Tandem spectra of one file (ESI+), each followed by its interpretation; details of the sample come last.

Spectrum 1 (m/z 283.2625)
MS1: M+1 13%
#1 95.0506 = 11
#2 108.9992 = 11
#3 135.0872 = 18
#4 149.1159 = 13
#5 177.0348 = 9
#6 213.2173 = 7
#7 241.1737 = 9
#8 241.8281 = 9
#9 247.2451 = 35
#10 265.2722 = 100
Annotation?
Ion formula probably C18H35O2+. This scan alone may not settle the call. Some main peaks are unassigned, so the spectrum may be mixed. Retention time: 5.2 min. CE 35.

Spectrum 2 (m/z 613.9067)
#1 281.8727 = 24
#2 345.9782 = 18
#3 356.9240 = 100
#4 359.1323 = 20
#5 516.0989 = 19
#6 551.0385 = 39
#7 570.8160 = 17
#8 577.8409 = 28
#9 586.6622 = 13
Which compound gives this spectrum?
Reads as inorganic or metal-containing ion. Estimated probability 0.65. The spectrum may be mixed. Retention time: 6.7 min. CE 35.

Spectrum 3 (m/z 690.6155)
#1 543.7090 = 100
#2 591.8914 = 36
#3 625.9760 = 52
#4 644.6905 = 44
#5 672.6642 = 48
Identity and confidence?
Reads as inorganic or metal-containing ion. Estimated probability 0.65. Retention time: 7.0 min. CE 35.

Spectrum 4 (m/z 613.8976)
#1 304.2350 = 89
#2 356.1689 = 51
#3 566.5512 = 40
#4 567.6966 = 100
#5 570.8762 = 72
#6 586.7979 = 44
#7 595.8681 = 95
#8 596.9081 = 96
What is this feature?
Reads as inorganic or metal-containing ion. Estimated probability 0.65. The spectrum may be mixed. Retention time: 7.5 min. CE 35.

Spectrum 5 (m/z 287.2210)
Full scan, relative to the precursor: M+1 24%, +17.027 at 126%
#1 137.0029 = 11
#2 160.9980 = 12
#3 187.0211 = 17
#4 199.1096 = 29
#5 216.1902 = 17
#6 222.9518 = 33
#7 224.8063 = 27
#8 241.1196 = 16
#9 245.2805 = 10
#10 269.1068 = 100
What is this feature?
Ion formula probably C16H31O4+. This scan alone may not settle the call. Some main peaks are unassigned, so the spectrum may be mixed. Retention time: 9.8 min. CE 35.

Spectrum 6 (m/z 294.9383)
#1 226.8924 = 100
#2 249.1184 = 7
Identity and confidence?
Reads as inorganic or metal-containing ion. Estimated probability 0.65. Retention time: 10.5 min. CE 35.

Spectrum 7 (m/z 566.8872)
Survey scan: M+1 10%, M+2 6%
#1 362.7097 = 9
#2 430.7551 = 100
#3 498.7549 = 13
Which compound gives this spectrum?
Reads as inorganic or metal-containing ion. Estimated probability 0.65. Retention time: 10.6 min. CE 35.

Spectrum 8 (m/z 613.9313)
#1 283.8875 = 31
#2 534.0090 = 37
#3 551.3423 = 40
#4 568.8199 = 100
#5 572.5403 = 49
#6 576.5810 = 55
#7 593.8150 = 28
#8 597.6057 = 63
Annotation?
Reads as inorganic or metal-containing ion. Estimated probability 0.65. The spectrum may be mixed. Retention time: 10.9 min. CE 35.

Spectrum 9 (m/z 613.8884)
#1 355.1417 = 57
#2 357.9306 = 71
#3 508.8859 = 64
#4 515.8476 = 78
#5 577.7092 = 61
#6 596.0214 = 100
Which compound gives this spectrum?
Reads as inorganic or metal-containing ion. Estimated probability 0.65. The spectrum may be mixed. Retention time: 11.4 min. CE 35.

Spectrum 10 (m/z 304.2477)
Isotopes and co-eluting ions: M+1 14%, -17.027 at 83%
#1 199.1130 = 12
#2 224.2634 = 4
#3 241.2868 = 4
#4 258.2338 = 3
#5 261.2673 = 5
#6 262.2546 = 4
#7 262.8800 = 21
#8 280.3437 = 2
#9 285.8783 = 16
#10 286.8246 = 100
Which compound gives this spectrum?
Ion formula probably C16H34NO4+. This ion alone may not settle the call. Some main peaks are unassigned, so the spectrum may be mixed. Retention time: 12.0 min. CE 35.

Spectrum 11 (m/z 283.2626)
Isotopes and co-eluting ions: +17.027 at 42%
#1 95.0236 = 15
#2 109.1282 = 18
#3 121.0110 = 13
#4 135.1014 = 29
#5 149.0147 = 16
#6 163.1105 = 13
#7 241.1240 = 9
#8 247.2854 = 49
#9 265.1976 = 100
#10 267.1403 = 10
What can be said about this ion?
Ion formula probably C18H35O2+. Some main peaks are unassigned, so the spectrum may be mixed. Retention time: 12.0 min. CE 35.

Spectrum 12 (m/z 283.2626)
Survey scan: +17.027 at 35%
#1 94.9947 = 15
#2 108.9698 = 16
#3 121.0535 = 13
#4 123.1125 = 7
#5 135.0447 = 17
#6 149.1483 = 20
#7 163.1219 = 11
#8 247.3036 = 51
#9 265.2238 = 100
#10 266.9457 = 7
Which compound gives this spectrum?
Ion formula probably C18H35O2+. Some main peaks are unassigned, so the spectrum may be mixed. Retention time: 12.4 min. CE 35.

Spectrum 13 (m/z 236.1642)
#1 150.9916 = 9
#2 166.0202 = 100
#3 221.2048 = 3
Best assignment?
Ion formula probably C14H22NO2+. This scan alone may not settle the call. Some main peaks are unassigned, so the spectrum may be mixed. Retention time: 12.5 min. CE 35.

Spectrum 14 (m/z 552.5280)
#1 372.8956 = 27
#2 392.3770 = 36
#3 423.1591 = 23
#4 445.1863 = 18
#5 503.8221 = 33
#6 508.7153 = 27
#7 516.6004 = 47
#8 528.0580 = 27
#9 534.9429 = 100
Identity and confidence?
Reads as inorganic or metal-containing ion. Estimated probability 0.65. The spectrum may be mixed. Retention time: 12.7 min. CE 35.

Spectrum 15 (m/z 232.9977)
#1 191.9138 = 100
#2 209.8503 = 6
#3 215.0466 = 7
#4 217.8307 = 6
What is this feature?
Reads as inorganic or metal-containing ion. Estimated probability 0.65. Retention time: 13.1 min. CE 35.

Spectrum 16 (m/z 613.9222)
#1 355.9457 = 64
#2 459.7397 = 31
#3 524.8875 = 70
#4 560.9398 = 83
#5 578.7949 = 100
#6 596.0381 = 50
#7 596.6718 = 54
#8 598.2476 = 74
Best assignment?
Reads as inorganic or metal-containing ion. Estimated probability 0.65. The spectrum may be mixed. Retention time: 13.1 min. CE 35.

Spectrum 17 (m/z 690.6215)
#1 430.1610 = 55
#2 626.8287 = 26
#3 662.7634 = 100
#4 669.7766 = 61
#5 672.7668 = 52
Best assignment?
Reads as inorganic or metal-containing ion. Estimated probability 0.65. The spectrum may be mixed. Retention time: 13.4 min. CE 35.

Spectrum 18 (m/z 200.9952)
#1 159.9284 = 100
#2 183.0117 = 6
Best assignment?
Reads as inorganic or metal-containing ion. Estimated probability 0.65. The spectrum may be mixed. Retention time: 13.7 min. CE 35.

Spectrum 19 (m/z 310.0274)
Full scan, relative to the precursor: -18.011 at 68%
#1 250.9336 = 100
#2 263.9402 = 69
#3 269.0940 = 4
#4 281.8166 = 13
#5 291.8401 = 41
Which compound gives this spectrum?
Reads as inorganic or metal-containing ion. Estimated probability 0.65. Retention time: 13.8 min. CE 35.

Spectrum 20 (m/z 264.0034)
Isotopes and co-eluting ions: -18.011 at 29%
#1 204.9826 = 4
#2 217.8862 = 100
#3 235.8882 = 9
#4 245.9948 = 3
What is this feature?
Ion formula probably C4H12NO8P2+. Some main peaks are unassigned, so the spectrum may be mixed. Retention time: 13.8 min. CE 35.

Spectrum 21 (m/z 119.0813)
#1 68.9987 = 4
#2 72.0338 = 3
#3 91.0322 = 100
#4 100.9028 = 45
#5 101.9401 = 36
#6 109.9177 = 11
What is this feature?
Ion formula probably C4H11N2O2+. Some main peaks are unassigned, so the spectrum may be mixed. Retention time: 13.8 min. CE 35.

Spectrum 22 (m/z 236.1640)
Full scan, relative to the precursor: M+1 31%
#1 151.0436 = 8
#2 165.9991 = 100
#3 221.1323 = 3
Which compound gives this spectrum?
Ion formula probably C14H22NO2+. This scan alone may not settle the call. Some main peaks are unassigned, so the spectrum may be mixed. Retention time: 14.5 min. CE 35.

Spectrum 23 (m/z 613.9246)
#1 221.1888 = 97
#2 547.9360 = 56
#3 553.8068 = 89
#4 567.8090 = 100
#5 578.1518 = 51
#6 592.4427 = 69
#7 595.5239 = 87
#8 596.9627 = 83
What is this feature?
Reads as inorganic or metal-containing ion. Estimated probability 0.65. The spectrum may be mixed. Retention time: 14.8 min. CE 35.

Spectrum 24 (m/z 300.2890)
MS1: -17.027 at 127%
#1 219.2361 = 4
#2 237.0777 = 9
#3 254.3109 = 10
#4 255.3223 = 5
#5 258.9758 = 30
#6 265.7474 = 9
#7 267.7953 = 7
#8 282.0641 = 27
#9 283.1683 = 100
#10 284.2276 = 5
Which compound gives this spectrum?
Ion formula probably C18H38NO2+. Some main peaks are unassigned, so the spectrum may be mixed. Retention time: 14.8 min. CE 35.

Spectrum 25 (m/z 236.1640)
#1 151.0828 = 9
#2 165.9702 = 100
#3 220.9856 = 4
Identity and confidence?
Ion formula probably C14H22NO2+. This scan alone may not settle the call. Some main peaks are unassigned, so the spectrum may be mixed. Retention time: 15.4 min. CE 35.

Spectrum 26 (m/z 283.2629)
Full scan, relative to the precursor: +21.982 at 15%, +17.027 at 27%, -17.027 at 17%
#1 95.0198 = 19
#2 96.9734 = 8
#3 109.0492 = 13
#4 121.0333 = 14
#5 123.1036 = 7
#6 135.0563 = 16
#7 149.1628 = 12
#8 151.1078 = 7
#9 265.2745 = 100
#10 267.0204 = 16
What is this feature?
Ion formula probably C18H35O2+. Some main peaks are unassigned, so the spectrum may be mixed. Retention time: 15.6 min. CE 35.

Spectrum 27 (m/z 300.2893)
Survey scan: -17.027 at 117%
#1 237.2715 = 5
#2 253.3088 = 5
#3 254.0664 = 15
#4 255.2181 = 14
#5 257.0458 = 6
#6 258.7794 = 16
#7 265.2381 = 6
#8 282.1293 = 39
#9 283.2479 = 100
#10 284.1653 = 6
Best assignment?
Ion formula probably C18H38NO2+. Retention time: 15.8 min. CE 35.

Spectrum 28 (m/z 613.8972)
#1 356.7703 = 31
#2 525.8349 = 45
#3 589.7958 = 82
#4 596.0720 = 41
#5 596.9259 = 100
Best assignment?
Reads as inorganic or metal-containing ion. Estimated probability 0.65. Retention time: 16.8 min. CE 35.

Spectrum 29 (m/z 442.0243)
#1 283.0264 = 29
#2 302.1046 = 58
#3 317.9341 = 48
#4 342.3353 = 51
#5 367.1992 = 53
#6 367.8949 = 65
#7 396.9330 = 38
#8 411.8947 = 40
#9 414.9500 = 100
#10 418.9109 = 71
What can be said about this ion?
Reads as inorganic or metal-containing ion. Estimated probability 0.65. The spectrum may be mixed. Retention time: 17.2 min. CE 35.

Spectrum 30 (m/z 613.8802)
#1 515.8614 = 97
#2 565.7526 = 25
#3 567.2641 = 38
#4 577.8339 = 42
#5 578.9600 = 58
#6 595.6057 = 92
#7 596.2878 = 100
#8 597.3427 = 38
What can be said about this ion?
Reads as inorganic or metal-containing ion. Estimated probability 0.65. The spectrum may be mixed. Retention time: 17.5 min. CE 35.

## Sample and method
MS platform: LTQ-FT (Thermo Fisher Scientific)
This injection: a blank or control run
Study: LC-MS analysis of parsley
